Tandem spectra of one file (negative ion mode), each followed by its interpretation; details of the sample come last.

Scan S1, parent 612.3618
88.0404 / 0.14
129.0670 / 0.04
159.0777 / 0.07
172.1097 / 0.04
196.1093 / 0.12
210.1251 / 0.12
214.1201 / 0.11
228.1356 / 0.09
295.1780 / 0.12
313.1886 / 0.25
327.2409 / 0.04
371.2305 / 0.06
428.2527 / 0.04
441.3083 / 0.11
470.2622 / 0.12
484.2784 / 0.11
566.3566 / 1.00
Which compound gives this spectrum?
Best ion formula, uncertain: C29H50N5O9-. Class: Peptidomimetics. Estimated probability 0.83.
Peak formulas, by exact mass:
- 88.0404 C3H6NO2-
- 129.0670 C5H9N2O2-
- 159.0777 C6H11N2O3-
- 196.1093 C9H14N3O2-
- 210.1251 C10H16N3O2-
- 214.1201 C9H16N3O3-
- 228.1356 C10H18N3O3-
- 295.1780 C14H23N4O3-
- 313.1886 C14H25N4O4-
- 371.2305 C17H31N4O5-
- 470.2622 C21H36N5O7-
- 484.2784 C22H38N5O7-
- 566.3566 C28H48N5O7- loss of CH2O2

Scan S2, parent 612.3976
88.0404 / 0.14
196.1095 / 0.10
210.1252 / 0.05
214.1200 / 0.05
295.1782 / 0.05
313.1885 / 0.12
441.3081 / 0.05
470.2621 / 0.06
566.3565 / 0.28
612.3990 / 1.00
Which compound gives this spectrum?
Likely formula C30H55N5O8 ([M-H]-, ion C30H54N5O8-). Estimated probability 0.79.
Peak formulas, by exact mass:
- 88.0404 C3H6NO2-
- 196.1095 C9H14N3O2-
- 210.1252 C10H16N3O2-
- 214.1200 C9H16N3O3-
- 295.1782 C14H23N4O3-
- 313.1885 C14H25N4O4-
- 441.3081 C22H41N4O5-
- 470.2621 C21H36N5O7-
- 566.3565 C28H48N5O7- loss of C2H6O
- 612.3990 C30H54N5O8- precursor

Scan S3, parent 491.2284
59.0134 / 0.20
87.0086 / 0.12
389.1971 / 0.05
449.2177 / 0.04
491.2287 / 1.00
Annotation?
Likely formula C26H36O9 ([M-H]-, ion C26H35O9-). Estimated probability 0.77.
Peak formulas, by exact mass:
- 59.0134 C2H3O2-
- 87.0086 C3H3O3-
- 389.1971 C22H29O6-
- 449.2177 C24H33O8- loss of C2H2O
- 491.2287 C26H35O9- precursor

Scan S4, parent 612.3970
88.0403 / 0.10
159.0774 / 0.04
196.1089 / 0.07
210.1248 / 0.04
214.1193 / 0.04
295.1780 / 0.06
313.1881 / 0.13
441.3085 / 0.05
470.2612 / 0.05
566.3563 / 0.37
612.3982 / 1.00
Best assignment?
Likely formula C30H55N5O8 ([M-H]-, ion C30H54N5O8-). Estimated probability 0.80.
Peak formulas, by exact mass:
- 88.0403 C3H6NO2-
- 159.0774 C6H11N2O3-
- 196.1089 C9H14N3O2-
- 210.1248 C10H16N3O2-
- 214.1193 C9H16N3O3-
- 295.1780 C14H23N4O3-
- 313.1881 C14H25N4O4-
- 441.3085 C22H41N4O5-
- 470.2612 C21H36N5O7-
- 566.3563 C28H48N5O7- loss of C2H6O
- 612.3982 C30H54N5O8- precursor

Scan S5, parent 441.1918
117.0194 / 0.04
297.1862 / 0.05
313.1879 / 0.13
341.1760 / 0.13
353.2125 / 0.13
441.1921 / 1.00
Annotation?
The ion is C25H29O7-. Estimated probability 0.94.
Peak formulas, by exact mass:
- 117.0194 C4H5O4-
- 297.1862 C20H25O2-
- 341.1760 C21H25O4-
- 353.2125 C23H29O3- loss of C2O4
- 441.1921 C25H29O7- precursor

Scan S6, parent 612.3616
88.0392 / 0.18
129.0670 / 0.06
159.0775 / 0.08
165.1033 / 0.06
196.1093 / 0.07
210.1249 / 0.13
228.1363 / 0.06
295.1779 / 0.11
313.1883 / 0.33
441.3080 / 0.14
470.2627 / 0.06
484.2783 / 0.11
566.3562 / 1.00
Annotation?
Best ion formula, uncertain: C29H50N5O9-. Class: Peptidomimetics. Estimated probability 0.83.
Peak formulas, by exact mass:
- 129.0670 C5H9N2O2-
- 159.0775 C6H11N2O3-
- 165.1033 C9H13N2O-
- 196.1093 C9H14N3O2-
- 210.1249 C10H16N3O2-
- 228.1363 C10H18N3O3-
- 295.1779 C14H23N4O3-
- 313.1883 C14H25N4O4-
- 470.2627 C21H36N5O7-
- 484.2783 C22H38N5O7-
- 566.3562 C28H48N5O7- loss of CH2O2

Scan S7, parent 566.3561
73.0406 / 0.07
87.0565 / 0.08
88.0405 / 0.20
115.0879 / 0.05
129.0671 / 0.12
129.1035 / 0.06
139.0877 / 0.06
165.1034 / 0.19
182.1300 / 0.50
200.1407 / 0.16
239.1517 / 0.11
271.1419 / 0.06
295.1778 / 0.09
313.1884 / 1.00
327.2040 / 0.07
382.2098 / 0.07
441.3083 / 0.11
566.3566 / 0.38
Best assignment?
Likely formula C28H49N5O7 ([M-H]-, ion C28H48N5O7-). Class: Peptidomimetics. Estimated probability 0.83.
Candidates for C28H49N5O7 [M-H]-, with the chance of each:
- Isariin C, CCCCCCC1CC(=O)NCC(=O)NC(C(C)C)C(=O)NC(CC(C)C)C(=O)NC(C)C(=O)NC(C)C(=O)O1, p=0.08
- CCCCCCCC1OC(=O)C(C)NC(=O)C(C)NC(=O)C(CC(C)C)NC(=O)C(C(C)C)NC(=O)CNC1=O (in silico), p=0.03
- not listed, p=0.89
Peak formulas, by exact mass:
- 73.0406 C2H5N2O-
- 87.0565 C3H7N2O-
- 88.0405 C3H6NO2-
- 115.0879 C5H11N2O-
- 129.0671 C5H9N2O2-
- 129.1035 C6H13N2O-
- 139.0877 C7H11N2O-
- 165.1034 C9H13N2O-
- 182.1300 C9H16N3O-
- 200.1407 C9H18N3O2-
- 239.1517 C11H19N4O2-
- 271.1419 C11H19N4O4-
- 295.1778 C14H23N4O3-
- 313.1884 C14H25N4O4-
- 327.2040 C15H27N4O4-
- 382.2098 C17H28N5O5-
- 441.3083 C22H41N4O5-
- 566.3566 C28H48N5O7- precursor

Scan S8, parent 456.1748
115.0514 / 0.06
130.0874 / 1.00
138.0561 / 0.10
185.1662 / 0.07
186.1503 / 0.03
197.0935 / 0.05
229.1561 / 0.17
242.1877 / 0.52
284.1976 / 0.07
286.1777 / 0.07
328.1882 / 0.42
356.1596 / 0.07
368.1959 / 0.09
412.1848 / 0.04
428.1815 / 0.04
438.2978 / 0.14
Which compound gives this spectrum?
The ion is C25H27O8-. What was isolated is the M+1 isotope of that ion.

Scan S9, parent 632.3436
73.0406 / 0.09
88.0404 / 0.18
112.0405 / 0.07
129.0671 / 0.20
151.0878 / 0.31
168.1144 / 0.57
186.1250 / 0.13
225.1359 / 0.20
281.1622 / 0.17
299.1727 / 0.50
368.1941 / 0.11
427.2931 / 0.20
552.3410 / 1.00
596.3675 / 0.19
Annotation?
Likely formula C29H51N5O8 ([M+Cl]-, ion C29H51ClN5O8-). Estimated probability 0.90.
Peak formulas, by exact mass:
- 73.0406 C2H5N2O-
- 88.0404 C3H6NO2-
- 112.0405 C5H6NO2-
- 129.0671 C5H9N2O2-
- 151.0878 C8H11N2O-
- 168.1144 C8H14N3O-
- 186.1250 C8H16N3O2-
- 225.1359 C10H17N4O2-
- 281.1622 C13H21N4O3-
- 299.1727 C13H23N4O4-
- 368.1941 C16H26N5O5-
- 427.2931 C21H39N4O5-
- 596.3675 C29H50N5O8- loss of HCl

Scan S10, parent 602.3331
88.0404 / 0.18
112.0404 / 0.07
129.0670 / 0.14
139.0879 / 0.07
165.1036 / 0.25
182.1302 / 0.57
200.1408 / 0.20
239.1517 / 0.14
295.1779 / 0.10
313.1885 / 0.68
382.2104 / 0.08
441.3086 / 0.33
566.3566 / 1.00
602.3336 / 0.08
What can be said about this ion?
Best ion formula, uncertain: C28H49ClN5O7-. Estimated probability 0.66.
Peak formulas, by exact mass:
- 88.0404 C3H6NO2-
- 112.0404 C5H6NO2-
- 129.0670 C5H9N2O2-
- 139.0879 C7H11N2O-
- 165.1036 C9H13N2O-
- 182.1302 C9H16N3O-
- 200.1408 C9H18N3O2-
- 239.1517 C11H19N4O2-
- 295.1779 C14H23N4O3-
- 313.1885 C14H25N4O4-
- 382.2104 C17H28N5O5-
- 441.3086 C22H41N4O5-
- 566.3566 C28H48N5O7- loss of HCl
- 602.3336 C28H49ClN5O7- precursor

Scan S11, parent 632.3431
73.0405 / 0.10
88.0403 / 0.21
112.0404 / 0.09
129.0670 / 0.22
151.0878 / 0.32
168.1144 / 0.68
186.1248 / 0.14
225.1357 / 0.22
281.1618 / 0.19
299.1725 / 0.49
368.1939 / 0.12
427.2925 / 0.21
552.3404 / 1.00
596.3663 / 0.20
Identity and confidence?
Likely formula C29H51N5O8 ([M+Cl]-, ion C29H51ClN5O8-). Estimated probability 0.90.
Peak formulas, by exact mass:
- 73.0405 C2H5N2O-
- 88.0403 C3H6NO2-
- 112.0404 C5H6NO2-
- 129.0670 C5H9N2O2-
- 151.0878 C8H11N2O-
- 168.1144 C8H14N3O-
- 186.1248 C8H16N3O2-
- 225.1357 C10H17N4O2-
- 281.1618 C13H21N4O3-
- 299.1725 C13H23N4O4-
- 368.1939 C16H26N5O5-
- 427.2925 C21H39N4O5-
- 552.3404 C27H46N5O7- loss of C2H5ClO
- 596.3663 C29H50N5O8- loss of HCl

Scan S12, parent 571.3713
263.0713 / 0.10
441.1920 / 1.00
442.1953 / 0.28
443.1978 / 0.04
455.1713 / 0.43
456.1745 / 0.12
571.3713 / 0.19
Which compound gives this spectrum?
The ion is C28H51N4O8-. This scan alone may not settle the call. Some main peaks are unassigned, so the spectrum may be mixed.

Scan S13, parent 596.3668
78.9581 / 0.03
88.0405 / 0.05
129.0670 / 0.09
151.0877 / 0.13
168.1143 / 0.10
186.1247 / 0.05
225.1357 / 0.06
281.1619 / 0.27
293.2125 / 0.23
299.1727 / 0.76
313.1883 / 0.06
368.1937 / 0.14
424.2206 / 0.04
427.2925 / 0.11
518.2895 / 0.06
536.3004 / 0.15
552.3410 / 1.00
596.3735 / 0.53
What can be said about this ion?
Formula candidates: C29H50N5O8-, score 0.88. If right, neutral C29H51N5O8, [M-H]-. Under C29H50N5O8-: peaks explained: 552.3410 C27H46N5O7-, 427.2925 C21H39N4O5-, 368.1937 C16H26N5O5-, 313.1883 C14H25N4O4-, 299.1727 C13H23N4O4-, 293.2125 C18H29O3-, 281.1619 C13H21N4O3-, 225.1357 C10H17N4O2-, 186.1247 C8H16N3O2-, 168.1143 C8H14N3O-, 151.0877 C8H11N2O-, 129.0670 C5H9N2O2-, 88.0405 C3H6NO2-.

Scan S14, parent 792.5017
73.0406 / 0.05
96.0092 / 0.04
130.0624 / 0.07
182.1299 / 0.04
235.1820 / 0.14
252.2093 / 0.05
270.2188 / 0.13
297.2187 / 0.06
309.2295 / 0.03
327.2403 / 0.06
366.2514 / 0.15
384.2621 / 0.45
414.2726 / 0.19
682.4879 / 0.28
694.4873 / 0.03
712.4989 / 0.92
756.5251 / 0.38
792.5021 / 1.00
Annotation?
Likely formula C37H71N7O9 ([M+Cl]-, ion C37H71ClN7O9-). This ion alone may not settle the call. Estimated probability 0.80.
Peak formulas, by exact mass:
- 73.0406 C2H5N2O-
- 96.0092 C4H2NO2-
- 130.0624 C4H8N3O2-
- 182.1299 C9H16N3O-
- 235.1820 C14H23N2O-
- 270.2188 C14H28N3O2-
- 297.2187 C16H29N2O3-
- 327.2403 C16H31N4O3-
- 366.2514 C18H32N5O3-
- 384.2621 C18H34N5O4-
- 414.2726 C19H36N5O5-
- 756.5251 C37H70N7O9- loss of HCl
- 792.5021 C37H71ClN7O9- precursor

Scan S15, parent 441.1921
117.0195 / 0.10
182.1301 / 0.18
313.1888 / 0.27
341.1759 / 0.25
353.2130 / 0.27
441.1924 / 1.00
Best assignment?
The ion is C25H29O7-. Estimated probability 0.94.
Peak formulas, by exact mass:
- 117.0195 C4H5O4-
- 341.1759 C21H25O4-
- 353.2130 C23H29O3- loss of C2O4
- 441.1924 C25H29O7- precursor

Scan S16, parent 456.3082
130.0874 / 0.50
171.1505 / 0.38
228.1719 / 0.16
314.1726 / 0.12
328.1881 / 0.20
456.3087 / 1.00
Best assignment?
Likely formula C23H43N3O6 ([M-H]-, ion C23H42N3O6-). This scan alone may not settle the call. Estimated probability 0.90.
Peak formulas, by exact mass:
- 130.0874 C6H12NO2-
- 171.1505 C9H19N2O-
- 228.1719 C11H22N3O2-
- 314.1726 C14H24N3O5-
- 328.1881 C15H26N3O5-
- 456.3087 C23H42N3O6- precursor

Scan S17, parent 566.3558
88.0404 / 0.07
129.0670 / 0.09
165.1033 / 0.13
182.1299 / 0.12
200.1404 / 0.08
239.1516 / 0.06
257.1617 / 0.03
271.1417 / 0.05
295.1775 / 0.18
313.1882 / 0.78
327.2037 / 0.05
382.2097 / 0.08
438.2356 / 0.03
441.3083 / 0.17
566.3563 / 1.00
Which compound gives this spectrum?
Likely formula C28H49N5O7 ([M-H]-, ion C28H48N5O7-). Estimated probability 0.83.
Candidates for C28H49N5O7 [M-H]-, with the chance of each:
- Isariin C, CCCCCCC1CC(=O)NCC(=O)NC(C(C)C)C(=O)NC(CC(C)C)C(=O)NC(C)C(=O)NC(C)C(=O)O1, p=0.08
- CCCCCCCC1OC(=O)C(C)NC(=O)C(C)NC(=O)C(CC(C)C)NC(=O)C(C(C)C)NC(=O)CNC1=O (in silico), p=0.03
- not listed, p=0.89
Peak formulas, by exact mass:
- 88.0404 C3H6NO2-
- 129.0670 C5H9N2O2-
- 165.1033 C9H13N2O-
- 182.1299 C9H16N3O-
- 200.1404 C9H18N3O2-
- 239.1516 C11H19N4O2-
- 271.1417 C11H19N4O4-
- 295.1775 C14H23N4O3-
- 313.1882 C14H25N4O4-
- 327.2037 C15H27N4O4-
- 382.2097 C17H28N5O5-
- 441.3083 C22H41N4O5-
- 566.3563 C28H48N5O7- precursor

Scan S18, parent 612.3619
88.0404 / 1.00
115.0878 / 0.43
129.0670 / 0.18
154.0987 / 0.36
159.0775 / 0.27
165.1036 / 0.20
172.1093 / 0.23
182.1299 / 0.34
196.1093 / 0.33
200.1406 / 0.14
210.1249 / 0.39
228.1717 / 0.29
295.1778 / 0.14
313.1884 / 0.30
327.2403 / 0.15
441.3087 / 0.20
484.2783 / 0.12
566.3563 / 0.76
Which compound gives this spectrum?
Best ion formula, uncertain: C29H50N5O9-. Estimated probability 0.72.
Peak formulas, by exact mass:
- 88.0404 C3H6NO2-
- 115.0878 C5H11N2O-
- 129.0670 C5H9N2O2-
- 154.0987 C7H12N3O-
- 159.0775 C6H11N2O3-
- 165.1036 C9H13N2O-
- 172.1093 C7H14N3O2-
- 182.1299 C9H16N3O-
- 196.1093 C9H14N3O2-
- 200.1406 C9H18N3O2-
- 210.1249 C10H16N3O2-
- 228.1717 C11H22N3O2-
- 295.1778 C14H23N4O3-
- 313.1884 C14H25N4O4-
- 327.2403 C16H31N4O3-
- 441.3087 C22H41N4O5-
- 484.2783 C22H38N5O7-
- 566.3563 C28H48N5O7- loss of CH2O2

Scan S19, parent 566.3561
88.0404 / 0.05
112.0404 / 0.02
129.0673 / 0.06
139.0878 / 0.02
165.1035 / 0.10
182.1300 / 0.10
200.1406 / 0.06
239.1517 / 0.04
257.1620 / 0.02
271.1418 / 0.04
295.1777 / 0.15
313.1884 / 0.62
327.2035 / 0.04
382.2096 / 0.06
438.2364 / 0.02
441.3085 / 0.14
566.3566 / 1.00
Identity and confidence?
Likely formula C28H49N5O7 ([M-H]-, ion C28H48N5O7-). Class: Peptidomimetics. Estimated probability 0.83.
Candidates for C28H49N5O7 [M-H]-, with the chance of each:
- Isariin C, CCCCCCC1CC(=O)NCC(=O)NC(C(C)C)C(=O)NC(CC(C)C)C(=O)NC(C)C(=O)NC(C)C(=O)O1, p=0.08
- CCCCCCCC1OC(=O)C(C)NC(=O)C(C)NC(=O)C(CC(C)C)NC(=O)C(C(C)C)NC(=O)CNC1=O (in silico), p=0.03
- not listed, p=0.89
Peak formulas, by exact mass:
- 88.0404 C3H6NO2-
- 129.0673 C5H9N2O2-
- 165.1035 C9H13N2O-
- 182.1300 C9H16N3O-
- 200.1406 C9H18N3O2-
- 239.1517 C11H19N4O2-
- 271.1418 C11H19N4O4-
- 295.1777 C14H23N4O3-
- 313.1884 C14H25N4O4-
- 327.2035 C15H27N4O4-
- 382.2096 C17H28N5O5-
- 441.3085 C22H41N4O5-
- 566.3566 C28H48N5O7- precursor

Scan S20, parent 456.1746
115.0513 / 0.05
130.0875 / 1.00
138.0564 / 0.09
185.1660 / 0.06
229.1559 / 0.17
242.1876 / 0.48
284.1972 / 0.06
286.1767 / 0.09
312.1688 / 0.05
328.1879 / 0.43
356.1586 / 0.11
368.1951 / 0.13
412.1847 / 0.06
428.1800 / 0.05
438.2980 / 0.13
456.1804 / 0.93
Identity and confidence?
The ion is C25H27O8-. What was isolated is the M+1 isotope of that ion.

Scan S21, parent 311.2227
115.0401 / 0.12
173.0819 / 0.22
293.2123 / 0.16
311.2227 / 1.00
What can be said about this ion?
Likely the lipid FA 18:2;O2 (C18H32O4, [M-H]-). Estimated probability 0.70.
Peak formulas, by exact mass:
- 115.0401 C5H7O3-
- 173.0819 C8H13O4-
- 293.2123 C18H29O3- loss of H2O
- 311.2227 C18H31O4- precursor

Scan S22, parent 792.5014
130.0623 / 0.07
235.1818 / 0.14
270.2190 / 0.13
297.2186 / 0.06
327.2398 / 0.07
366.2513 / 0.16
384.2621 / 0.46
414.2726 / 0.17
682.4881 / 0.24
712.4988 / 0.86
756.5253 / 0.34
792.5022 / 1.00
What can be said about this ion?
Likely formula C37H71N7O9 ([M+Cl]-, ion C37H71ClN7O9-). This ion alone may not settle the call. Estimated probability 0.79.
Peak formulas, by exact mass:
- 130.0623 C4H8N3O2-
- 235.1818 C14H23N2O-
- 270.2190 C14H28N3O2-
- 327.2398 C16H31N4O3-
- 366.2513 C18H32N5O3-
- 384.2621 C18H34N5O4-
- 414.2726 C19H36N5O5-
- 756.5253 C37H70N7O9- loss of HCl
- 792.5022 C37H71ClN7O9- precursor

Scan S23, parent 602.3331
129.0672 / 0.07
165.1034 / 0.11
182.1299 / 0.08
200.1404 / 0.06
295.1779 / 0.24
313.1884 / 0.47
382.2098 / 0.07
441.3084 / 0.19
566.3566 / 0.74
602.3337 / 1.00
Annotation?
Best ion formula, uncertain: C28H49ClN5O7-. Estimated probability 0.66.
Peak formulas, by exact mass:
- 129.0672 C5H9N2O2-
- 165.1034 C9H13N2O-
- 182.1299 C9H16N3O-
- 200.1404 C9H18N3O2-
- 295.1779 C14H23N4O3-
- 313.1884 C14H25N4O4-
- 382.2098 C17H28N5O5-
- 441.3084 C22H41N4O5-
- 566.3566 C28H48N5O7- loss of HCl
- 602.3337 C28H49ClN5O7- precursor

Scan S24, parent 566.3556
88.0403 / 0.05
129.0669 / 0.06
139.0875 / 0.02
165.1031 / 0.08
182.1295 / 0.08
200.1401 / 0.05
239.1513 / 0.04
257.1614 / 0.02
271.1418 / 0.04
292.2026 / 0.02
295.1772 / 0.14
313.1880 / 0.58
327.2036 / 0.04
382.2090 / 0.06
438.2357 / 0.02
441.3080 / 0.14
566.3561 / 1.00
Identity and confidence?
Likely formula C28H49N5O7 ([M-H]-, ion C28H48N5O7-). Estimated probability 0.83.
Candidates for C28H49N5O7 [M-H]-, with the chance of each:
- Isariin C, CCCCCCC1CC(=O)NCC(=O)NC(C(C)C)C(=O)NC(CC(C)C)C(=O)NC(C)C(=O)NC(C)C(=O)O1, p=0.08
- CCCCCCCC1OC(=O)C(C)NC(=O)C(C)NC(=O)C(CC(C)C)NC(=O)C(C(C)C)NC(=O)CNC1=O (in silico), p=0.03
- not listed, p=0.89
Peak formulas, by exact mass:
- 88.0403 C3H6NO2-
- 129.0669 C5H9N2O2-
- 165.1031 C9H13N2O-
- 182.1295 C9H16N3O-
- 200.1401 C9H18N3O2-
- 239.1513 C11H19N4O2-
- 271.1418 C11H19N4O4-
- 313.1880 C14H25N4O4-
- 327.2036 C15H27N4O4-
- 382.2090 C17H28N5O5-
- 441.3080 C22H41N4O5-
- 566.3561 C28H48N5O7- precursor

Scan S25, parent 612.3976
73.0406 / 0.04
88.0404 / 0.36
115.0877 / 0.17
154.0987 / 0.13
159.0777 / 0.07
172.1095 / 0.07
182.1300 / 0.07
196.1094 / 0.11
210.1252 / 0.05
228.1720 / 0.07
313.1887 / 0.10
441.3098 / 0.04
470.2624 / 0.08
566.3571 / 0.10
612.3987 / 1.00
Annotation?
Likely formula C30H55N5O8 ([M-H]-, ion C30H54N5O8-). Estimated probability 0.78.
Peak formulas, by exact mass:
- 73.0406 C2H5N2O-
- 88.0404 C3H6NO2-
- 115.0877 C5H11N2O-
- 154.0987 C7H12N3O-
- 159.0777 C6H11N2O3-
- 172.1095 C7H14N3O2-
- 182.1300 C9H16N3O-
- 196.1094 C9H14N3O2-
- 210.1252 C10H16N3O2-
- 228.1720 C11H22N3O2-
- 313.1887 C14H25N4O4-
- 470.2624 C21H36N5O7-
- 566.3571 C28H48N5O7- loss of C2H6O
- 612.3987 C30H54N5O8- precursor
